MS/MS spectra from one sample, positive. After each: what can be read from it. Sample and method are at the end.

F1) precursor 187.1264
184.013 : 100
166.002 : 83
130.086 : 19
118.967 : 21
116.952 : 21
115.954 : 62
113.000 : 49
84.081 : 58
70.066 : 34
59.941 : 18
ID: Tentative composition C9H19N2S+. A better scan would help confirm this. Some main peaks are unassigned, so the spectrum may be mixed. RT 0.2 min.

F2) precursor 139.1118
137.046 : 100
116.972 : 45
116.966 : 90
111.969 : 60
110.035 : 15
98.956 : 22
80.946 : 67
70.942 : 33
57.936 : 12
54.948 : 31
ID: Reads as inorganic or metal-containing ion. Estimated probability 0.80. RT 0.2 min.

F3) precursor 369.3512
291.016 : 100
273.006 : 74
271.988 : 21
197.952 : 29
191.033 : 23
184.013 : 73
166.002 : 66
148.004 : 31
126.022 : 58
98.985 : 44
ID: Not annotated. RT 0.2 min.

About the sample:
Acquired on: Q Exactive
Study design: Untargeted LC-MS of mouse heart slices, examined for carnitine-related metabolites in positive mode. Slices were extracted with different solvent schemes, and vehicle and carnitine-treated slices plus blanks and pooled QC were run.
Method: C8 column, positive mode, Q Exactive
Run type: pooled QC
Data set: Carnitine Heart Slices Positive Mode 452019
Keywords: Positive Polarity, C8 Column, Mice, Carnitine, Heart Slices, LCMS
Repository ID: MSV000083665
